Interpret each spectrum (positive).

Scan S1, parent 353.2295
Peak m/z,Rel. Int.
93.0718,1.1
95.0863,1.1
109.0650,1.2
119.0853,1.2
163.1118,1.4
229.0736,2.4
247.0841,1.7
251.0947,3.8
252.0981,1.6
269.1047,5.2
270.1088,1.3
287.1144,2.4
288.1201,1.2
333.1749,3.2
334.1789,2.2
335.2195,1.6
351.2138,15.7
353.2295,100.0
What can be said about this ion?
Composition C18H34NaO5+; not identified further. It comes off at 5.2 min.

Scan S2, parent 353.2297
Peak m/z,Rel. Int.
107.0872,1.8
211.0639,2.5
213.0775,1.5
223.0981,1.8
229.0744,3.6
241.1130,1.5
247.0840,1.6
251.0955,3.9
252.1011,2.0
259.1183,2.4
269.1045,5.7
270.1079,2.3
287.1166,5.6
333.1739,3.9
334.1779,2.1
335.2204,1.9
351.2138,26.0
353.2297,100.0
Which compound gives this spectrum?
Tentative composition C18H34NaO5+. This scan alone may not settle the call. It comes off at 5.3 min.

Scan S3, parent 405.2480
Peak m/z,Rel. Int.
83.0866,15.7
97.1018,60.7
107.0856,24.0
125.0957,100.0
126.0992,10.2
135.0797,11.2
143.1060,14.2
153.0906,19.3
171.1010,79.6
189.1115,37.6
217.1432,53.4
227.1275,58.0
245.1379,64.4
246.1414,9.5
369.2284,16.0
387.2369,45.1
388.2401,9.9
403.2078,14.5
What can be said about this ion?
Tentative composition C20H37O8+. It comes off at 5.3 min.
Annotated peaks: 387.2369: C20H35O7+ | 245.1379: C12H21O5+ | 227.1275: C12H19O4+ | 217.1432: C11H21O4+ | 189.1115: C9H17O4+ | 171.1010: C9H15O3+ | 153.0906: C9H13O2+ | 143.1060: C8H15O2+ | 135.0797: C9H11O+ | 125.0957: C8H13O+ | 107.0856: C8H11+ | 97.1018: C7H13+

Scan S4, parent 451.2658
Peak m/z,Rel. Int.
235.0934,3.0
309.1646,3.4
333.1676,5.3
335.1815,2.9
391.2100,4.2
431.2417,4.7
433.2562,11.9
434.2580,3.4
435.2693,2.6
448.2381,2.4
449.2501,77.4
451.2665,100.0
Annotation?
Tentative composition C23H40NaO7+. This scan alone may not settle the call. It comes off at 5.3 min.

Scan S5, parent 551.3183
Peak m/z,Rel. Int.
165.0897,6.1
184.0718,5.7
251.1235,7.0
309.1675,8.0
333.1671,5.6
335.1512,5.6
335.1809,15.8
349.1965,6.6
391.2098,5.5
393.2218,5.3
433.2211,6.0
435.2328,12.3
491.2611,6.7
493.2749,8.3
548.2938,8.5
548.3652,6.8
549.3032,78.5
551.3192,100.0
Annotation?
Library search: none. No formula scored well. It comes off at 5.3 min.

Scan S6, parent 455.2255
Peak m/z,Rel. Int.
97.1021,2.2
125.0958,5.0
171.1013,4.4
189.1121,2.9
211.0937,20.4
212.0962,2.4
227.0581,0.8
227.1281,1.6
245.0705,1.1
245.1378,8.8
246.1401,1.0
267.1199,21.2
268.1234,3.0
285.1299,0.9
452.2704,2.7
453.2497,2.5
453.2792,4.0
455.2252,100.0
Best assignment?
Tentative composition C21H36NaO9+. It comes off at 5.4 min.
Annotated peaks: 455.2252: C21H36NaO9+ (precursor) | 285.1299: C12H22NaO6+ | 267.1199: C12H20NaO5+ | 245.1378: C12H21O5+ | 227.1281: C12H19O4+ | 211.0937: C9H16NaO4+ | 189.1121: C9H17O4+ | 171.1013: C9H15O3+ | 125.0958: C8H13O+

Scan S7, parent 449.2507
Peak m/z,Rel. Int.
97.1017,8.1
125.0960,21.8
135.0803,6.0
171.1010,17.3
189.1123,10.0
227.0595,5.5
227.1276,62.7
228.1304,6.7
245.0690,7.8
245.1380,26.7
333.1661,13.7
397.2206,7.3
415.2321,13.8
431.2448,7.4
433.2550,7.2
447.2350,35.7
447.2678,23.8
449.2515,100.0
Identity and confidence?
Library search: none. No formula scored well. Small ions: 135.0803 C9H11O+, 125.0960 C8H13O+, 97.1017 C7H13+. It comes off at 5.4 min.

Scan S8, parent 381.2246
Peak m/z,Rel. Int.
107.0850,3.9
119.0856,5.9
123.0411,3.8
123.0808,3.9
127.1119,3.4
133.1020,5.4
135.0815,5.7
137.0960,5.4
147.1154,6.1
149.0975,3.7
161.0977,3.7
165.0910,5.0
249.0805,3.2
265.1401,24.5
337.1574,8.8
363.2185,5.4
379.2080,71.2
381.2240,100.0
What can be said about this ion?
Tentative composition C19H34NaO6+. It comes off at 5.4 min.

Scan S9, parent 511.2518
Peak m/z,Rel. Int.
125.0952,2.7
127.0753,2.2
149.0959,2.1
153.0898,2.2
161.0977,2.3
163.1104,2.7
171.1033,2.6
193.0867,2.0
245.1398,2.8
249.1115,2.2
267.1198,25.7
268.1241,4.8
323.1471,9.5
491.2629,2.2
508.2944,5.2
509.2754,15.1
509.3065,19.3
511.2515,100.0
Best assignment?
Tentative composition C22H35N6O8+. This spectrum alone may not be enough to confirm it. It comes off at 5.5 min.
Annotated peaks: 511.2515: C22H35N6O8+ (precursor) | 267.1198: C10H15N6O3+ | 249.1115: C14H17O4+ | 245.1398: C13H17N4O+ | 171.1033: C12H13N+• | 163.1104: C9H13N3+• | 149.0959: C10H13O+ | 127.0753: C7H11O2+ | 125.0952: C8H13O+

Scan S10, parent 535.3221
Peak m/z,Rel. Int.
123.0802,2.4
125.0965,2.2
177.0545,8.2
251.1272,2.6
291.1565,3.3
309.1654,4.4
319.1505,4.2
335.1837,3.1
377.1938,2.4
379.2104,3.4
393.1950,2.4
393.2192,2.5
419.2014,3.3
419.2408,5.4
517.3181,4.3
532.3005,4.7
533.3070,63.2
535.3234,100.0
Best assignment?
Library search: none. Formula candidates: C28H48NaO8+ (score 0.14, explains 84%). It comes off at 5.5 min.

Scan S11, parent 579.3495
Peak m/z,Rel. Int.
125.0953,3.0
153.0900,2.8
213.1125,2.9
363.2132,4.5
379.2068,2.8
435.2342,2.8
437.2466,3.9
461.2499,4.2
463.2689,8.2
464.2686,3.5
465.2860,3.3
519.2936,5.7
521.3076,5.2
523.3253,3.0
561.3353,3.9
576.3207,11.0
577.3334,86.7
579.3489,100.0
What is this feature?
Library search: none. No formula scored well. It comes off at 5.5 min.

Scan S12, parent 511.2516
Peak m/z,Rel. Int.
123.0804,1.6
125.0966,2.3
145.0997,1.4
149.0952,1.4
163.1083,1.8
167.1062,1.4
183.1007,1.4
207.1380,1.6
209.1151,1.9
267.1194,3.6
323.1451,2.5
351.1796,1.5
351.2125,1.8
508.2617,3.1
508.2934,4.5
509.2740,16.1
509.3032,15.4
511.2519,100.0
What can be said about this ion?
Tentative composition C24H40NaO10+. This scan alone may not settle the call. It comes off at 5.5 min.

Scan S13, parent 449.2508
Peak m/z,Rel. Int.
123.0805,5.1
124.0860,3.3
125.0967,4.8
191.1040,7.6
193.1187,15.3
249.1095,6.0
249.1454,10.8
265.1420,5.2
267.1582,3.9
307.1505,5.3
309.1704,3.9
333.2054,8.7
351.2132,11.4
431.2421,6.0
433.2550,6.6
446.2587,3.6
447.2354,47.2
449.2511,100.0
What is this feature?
Tentative composition C23H38NaO7+. It comes off at 5.5 min.
Annotated peaks: 449.2511: C23H38NaO7+ (precursor) | 351.2132: C18H32NaO5+ | 333.2054: C20H29O4+ | 309.1704: C17H25O5+ | 307.1505: C15H24NaO5+ | 267.1582: C15H23O4+ | 265.1420: C15H21O4+ | 249.1454: C13H22NaO3+ | 249.1095: C12H18NaO4+ | 193.1187: C10H18NaO2+ | 191.1040: C10H16NaO2+ | 125.0967: C8H13O+ | 123.0805: C8H11O+

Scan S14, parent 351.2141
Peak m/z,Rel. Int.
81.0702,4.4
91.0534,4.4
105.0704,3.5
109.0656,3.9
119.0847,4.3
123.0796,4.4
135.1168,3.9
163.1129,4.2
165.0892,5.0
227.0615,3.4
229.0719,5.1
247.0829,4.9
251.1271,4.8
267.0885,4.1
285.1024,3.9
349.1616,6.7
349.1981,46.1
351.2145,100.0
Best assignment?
Tentative composition C18H32NaO5+. It comes off at 5.6 min.

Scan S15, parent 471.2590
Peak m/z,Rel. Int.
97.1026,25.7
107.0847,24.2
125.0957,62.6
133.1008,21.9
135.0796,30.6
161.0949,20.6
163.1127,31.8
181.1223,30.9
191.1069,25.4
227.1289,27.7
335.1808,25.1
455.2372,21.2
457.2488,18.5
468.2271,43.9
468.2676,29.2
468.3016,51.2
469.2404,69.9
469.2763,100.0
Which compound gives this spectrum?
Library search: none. No formula scored well. Small ions: 133.1008 C10H13+, 125.0957 C8H13O+, 107.0847 C8H11+. It comes off at 5.6 min.

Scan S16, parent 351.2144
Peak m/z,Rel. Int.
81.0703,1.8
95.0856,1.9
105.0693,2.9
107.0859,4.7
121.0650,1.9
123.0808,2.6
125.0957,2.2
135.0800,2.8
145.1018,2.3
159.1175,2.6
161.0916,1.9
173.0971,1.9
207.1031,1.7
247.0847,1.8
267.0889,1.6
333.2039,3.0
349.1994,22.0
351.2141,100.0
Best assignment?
Tentative composition C18H32NaO5+. It comes off at 5.6 min.
Annotated peaks: 351.2141: C18H32NaO5+ (precursor) | 333.2039: C18H30NaO4+ | 159.1175: C12H15+ | 145.1018: C11H13+ | 135.0800: C9H11O+ | 125.0957: C8H13O+ | 123.0808: C8H11O+ | 121.0650: C8H9O+ | 107.0859: C8H11+ | 105.0693: C8H9+ | 95.0856: C7H11+ | 81.0703: C6H9+

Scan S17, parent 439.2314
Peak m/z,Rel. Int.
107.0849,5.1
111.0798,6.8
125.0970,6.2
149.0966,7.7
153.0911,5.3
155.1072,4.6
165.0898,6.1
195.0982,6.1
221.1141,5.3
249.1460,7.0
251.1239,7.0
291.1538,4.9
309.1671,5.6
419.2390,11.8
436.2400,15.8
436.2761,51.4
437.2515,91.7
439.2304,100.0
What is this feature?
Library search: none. No formula scored well. Small ions: 153.0911 C9H13O2+, 149.0966 C10H13O+, 107.0849 C8H11+. It comes off at 5.6 min.

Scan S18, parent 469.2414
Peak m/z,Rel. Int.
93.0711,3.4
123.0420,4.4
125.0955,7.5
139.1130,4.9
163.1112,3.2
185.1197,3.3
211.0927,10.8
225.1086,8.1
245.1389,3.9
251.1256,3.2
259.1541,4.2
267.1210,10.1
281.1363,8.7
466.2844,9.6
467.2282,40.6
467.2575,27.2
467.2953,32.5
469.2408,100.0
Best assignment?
Composition C22H38NaO9+; not identified further. It comes off at 5.6 min.

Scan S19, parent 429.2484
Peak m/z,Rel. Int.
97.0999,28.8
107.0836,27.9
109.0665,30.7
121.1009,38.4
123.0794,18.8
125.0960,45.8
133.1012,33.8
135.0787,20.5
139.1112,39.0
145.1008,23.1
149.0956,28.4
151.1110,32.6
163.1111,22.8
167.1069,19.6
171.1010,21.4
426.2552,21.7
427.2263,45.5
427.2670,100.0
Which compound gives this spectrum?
Tentative composition C22H37O8+. It comes off at 5.6 min.
Annotated peaks: 171.1010: C9H15O3+ | 167.1069: C10H15O2+ | 163.1111: C11H15O+ | 151.1110: C10H15O+ | 149.0956: C10H13O+ | 145.1008: C11H13+ | 139.1112: C9H15O+ | 133.1012: C10H13+ | 125.0960: C8H13O+ | 123.0794: C8H11O+ | 121.1009: C9H13+

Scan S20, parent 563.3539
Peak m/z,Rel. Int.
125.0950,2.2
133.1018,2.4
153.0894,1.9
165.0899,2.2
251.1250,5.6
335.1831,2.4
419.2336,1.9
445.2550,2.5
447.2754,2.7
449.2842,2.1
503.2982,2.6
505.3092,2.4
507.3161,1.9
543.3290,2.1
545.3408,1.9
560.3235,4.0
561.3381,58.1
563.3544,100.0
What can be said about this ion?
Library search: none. No formula scored well. It comes off at 5.7 min.

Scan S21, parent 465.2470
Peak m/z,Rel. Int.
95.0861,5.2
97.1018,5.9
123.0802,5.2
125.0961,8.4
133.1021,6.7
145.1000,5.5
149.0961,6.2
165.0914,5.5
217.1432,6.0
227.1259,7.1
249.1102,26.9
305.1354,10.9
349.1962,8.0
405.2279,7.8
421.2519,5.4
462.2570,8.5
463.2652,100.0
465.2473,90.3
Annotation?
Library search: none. No formula scored well. Small ions: 165.0914 C10H13O2+, 149.0961 C10H13O+, 125.0961 C8H13O+, 123.0802 C8H11O+, 95.0861 C7H11+. It comes off at 5.7 min.

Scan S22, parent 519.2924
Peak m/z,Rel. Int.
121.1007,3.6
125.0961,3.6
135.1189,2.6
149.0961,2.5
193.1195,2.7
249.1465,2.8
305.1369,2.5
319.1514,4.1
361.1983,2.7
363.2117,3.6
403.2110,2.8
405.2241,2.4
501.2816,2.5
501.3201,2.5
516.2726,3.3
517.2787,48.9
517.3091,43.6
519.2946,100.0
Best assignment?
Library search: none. No formula scored well. Small ions: 149.0961 C10H13O+, 125.0961 C8H13O+, 121.1007 C9H13+. It comes off at 5.7 min.

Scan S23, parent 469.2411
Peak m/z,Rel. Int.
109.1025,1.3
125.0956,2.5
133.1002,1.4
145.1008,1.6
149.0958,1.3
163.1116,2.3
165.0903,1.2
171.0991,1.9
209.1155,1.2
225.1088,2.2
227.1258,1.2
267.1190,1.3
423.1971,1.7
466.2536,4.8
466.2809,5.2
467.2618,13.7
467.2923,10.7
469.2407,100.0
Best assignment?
Composition C22H38NaO9+; not identified further. This scan alone may not settle the call. It comes off at 5.7 min.

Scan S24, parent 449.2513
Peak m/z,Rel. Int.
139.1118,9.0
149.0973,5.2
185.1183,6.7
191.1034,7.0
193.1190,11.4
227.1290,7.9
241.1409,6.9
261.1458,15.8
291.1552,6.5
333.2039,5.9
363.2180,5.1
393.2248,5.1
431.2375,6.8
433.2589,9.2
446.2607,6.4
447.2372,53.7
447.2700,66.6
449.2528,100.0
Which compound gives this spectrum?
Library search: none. No formula scored well. Small ions: 139.1118 C9H15O+. It comes off at 5.7 min.

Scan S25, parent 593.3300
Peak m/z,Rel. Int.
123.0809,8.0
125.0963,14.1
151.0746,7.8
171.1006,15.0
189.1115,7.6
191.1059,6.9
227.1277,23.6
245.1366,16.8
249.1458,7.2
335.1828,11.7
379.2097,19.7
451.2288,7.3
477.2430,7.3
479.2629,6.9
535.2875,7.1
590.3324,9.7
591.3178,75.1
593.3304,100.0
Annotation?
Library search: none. No formula scored well. Small ions: 125.0963 C8H13O+, 123.0809 C8H11O+. It comes off at 5.7 min.

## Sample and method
Source: Homo sapiens
Acquired on: maXis
Preparation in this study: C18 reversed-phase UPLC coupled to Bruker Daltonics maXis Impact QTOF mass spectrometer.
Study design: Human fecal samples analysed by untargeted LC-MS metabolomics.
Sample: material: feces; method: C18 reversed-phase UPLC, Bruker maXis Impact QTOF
Title: ONR - Human- QTOF
